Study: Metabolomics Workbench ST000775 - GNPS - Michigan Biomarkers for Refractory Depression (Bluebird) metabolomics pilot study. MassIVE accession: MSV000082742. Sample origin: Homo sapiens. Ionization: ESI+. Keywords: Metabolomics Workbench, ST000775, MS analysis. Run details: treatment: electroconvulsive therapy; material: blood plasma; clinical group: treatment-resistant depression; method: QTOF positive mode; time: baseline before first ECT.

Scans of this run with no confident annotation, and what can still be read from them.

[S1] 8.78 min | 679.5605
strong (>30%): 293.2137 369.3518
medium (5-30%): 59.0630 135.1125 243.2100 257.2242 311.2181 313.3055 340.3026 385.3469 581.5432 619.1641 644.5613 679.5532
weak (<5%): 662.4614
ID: Best ion formula, uncertain: C45H75O4+. Class: Steroids and steroid derivatives. This scan alone may not settle the call.
Peak formulas, by exact mass: m/z 243.2100 C18H27+; m/z 293.2137 C18H29O3+; m/z 369.3518 C27H45+; m/z 385.3469 C27H45O+

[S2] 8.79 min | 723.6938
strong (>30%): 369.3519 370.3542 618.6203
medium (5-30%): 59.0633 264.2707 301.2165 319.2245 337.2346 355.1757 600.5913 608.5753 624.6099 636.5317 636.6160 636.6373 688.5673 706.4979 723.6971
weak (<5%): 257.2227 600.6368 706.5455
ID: Ranked ion formulas (unconfirmed): C45H91N2O4+, score 0.14. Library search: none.

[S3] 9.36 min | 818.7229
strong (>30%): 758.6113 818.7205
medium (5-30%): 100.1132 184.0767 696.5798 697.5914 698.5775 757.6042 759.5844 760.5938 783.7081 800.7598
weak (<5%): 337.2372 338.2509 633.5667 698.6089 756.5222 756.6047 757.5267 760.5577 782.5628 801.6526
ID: Best ion formula, uncertain: C51H96NO6+.

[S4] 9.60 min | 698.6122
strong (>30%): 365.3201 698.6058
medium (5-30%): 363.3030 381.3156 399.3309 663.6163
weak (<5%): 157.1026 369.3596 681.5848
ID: Likely formula C45H76O4 ([M+NH4]+, ion C45H80NO4+). Class: Steroids and steroid derivatives.
Peak formulas, by exact mass: m/z 157.1026 C12H13+; m/z 363.3030 C27H39+; m/z 365.3201 C27H41+; m/z 381.3156 C27H41O+; m/z 681.5848 C45H77O4+; m/z 698.6058 C45H80NO4+ (precursor)
Possible structures for C45H76O4 [M+NH4]+ (probability): CCCCCCCCC=CCCCCCCCC(=O)OC1CCC2(C)C3CCC4(C)C(C(C)CCCC(C)C)CCC4C34C=CC2(C1)OO4 (in silico) (0.14); CCCCCC=CCC=CCCCCCCCC(=O)OC1CCC2(C)C(=CC(OO)C3C2CCC2(C)C(C(C)CCCC(C)C)CCC32)C1 (0.06); something else (0.80)

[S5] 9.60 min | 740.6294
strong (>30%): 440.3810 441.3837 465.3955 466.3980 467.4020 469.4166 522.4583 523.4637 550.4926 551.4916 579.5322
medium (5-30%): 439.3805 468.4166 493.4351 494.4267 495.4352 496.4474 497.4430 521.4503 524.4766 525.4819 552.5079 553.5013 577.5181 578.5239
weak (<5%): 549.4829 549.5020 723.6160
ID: Ranked ion formulas (unconfirmed): C44H87NO5P+, score 0.11. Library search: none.

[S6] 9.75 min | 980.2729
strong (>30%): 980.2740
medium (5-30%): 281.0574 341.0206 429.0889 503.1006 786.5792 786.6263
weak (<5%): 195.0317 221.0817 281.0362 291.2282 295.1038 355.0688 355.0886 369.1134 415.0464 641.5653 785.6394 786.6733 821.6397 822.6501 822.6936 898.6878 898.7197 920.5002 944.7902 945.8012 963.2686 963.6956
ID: Reads as siloxane background ion. This scan alone may not settle the call.

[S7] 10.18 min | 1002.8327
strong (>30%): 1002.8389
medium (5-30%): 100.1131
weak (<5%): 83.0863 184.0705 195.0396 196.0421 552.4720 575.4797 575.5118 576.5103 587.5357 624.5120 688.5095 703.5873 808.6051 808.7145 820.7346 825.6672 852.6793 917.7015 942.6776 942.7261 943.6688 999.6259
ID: By mass alone: 100.1131 C6H14N+, 83.0863 C6H11+. No formula scored well. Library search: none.

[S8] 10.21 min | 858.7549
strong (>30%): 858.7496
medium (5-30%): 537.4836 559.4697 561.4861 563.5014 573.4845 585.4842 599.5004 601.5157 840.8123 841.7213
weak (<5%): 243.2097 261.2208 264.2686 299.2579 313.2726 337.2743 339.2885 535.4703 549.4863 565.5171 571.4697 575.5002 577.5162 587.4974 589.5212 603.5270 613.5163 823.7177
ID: Composition C54H100NO6+; not identified further. This scan alone may not settle the call.

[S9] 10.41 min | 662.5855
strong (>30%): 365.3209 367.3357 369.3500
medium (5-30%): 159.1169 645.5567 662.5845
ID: Tentatively the lipid CE 18:4 (C45H72O2, [M+NH4]+).
Peak formulas, by exact mass: m/z 159.1169 C12H15+; m/z 365.3209 C27H41+; m/z 367.3357 C27H43+; m/z 369.3500 C27H45+; m/z 662.5845 C45H76NO2+ (precursor)

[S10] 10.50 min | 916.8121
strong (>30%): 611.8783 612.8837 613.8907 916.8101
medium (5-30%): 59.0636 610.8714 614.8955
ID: Best ion formula, uncertain: C58H108NO6+. The selected precursor is its M+2 isotope peak.

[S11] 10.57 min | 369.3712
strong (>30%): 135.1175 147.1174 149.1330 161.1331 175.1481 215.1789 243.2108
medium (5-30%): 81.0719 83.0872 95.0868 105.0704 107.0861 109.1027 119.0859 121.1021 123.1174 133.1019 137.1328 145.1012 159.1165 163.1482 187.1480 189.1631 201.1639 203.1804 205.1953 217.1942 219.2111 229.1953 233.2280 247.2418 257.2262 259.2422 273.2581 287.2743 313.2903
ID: By mass alone: 163.1482 C12H19+, 161.1331 C12H17+, 149.1330 C11H17+, 147.1174 C11H15+, 145.1012 C11H13+, 137.1328 C10H17+, 135.1175 C10H15+, 133.1019 C10H13+, 123.1174 C9H15+, 121.1021 C9H13+, 119.0859 C9H11+, 107.0861 C8H11+, 105.0704 C8H9+, 95.0868 C7H11+. Ranked ion formulas (unconfirmed): C24H49O2+, score 0.48. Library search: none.

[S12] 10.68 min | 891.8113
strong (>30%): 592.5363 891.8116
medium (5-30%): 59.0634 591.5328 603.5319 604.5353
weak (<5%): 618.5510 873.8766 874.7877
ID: No formula scored well. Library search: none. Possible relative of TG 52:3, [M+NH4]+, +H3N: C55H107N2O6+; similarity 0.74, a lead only.

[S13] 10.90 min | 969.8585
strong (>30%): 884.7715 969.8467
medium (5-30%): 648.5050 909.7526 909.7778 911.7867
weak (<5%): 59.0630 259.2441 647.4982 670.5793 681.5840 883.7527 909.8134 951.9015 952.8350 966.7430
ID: Best ion formula, uncertain: C61H113N2O6+. This ion alone may not settle the call.
Peak formulas, by exact mass: m/z 259.2441 C19H31+; m/z 647.4982 C38H67N2O6+; m/z 648.5050 C38H68N2O6+•; m/z 670.5793 C43H76NO4+; m/z 883.7527 C55H99N2O6+; m/z 884.7715 C56H102NO6+; m/z 909.7778 C58H103NO6+•; m/z 911.7867 C57H103N2O6+; m/z 952.8350 C61H110NO6+

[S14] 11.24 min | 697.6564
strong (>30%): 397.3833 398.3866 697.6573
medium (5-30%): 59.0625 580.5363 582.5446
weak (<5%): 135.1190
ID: Ranked ion formulas (unconfirmed): C46H85N2O2+, score 0.08. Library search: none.

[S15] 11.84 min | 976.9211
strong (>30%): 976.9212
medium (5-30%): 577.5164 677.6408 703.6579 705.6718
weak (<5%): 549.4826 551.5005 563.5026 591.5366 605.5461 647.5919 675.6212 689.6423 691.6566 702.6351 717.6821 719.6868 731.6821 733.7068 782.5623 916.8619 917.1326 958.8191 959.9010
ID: Composition C62H122NO6+; not identified further. Class: Glycerolipids.
Peak formulas, by exact mass: m/z 563.5026 C36H67O4+; m/z 577.5164 C37H69O4+; m/z 591.5366 C38H71O4+; m/z 675.6212 C43H81NO4+•; m/z 689.6423 C45H85O4+; m/z 691.6566 C45H87O4+; m/z 703.6579 C46H87O4+; m/z 717.6821 C47H89O4+; m/z 733.7068 C48H93O4+; m/z 959.9010 C62H119O6+; m/z 976.9212 C62H122NO6+ (precursor)

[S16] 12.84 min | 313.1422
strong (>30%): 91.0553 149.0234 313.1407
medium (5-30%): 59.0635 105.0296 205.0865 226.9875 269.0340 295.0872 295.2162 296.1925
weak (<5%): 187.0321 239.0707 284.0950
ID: Ranked ion formulas (unconfirmed): C19H21O4+, score 0.60. Top candidate: [M+H]+ of C19H20O4. Under C19H21O4+: fragments: 239.0707 C15H11O3+, 205.0865 C12H13O3+, 149.0234 C8H5O3+, 91.0553 C7H7+. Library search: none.
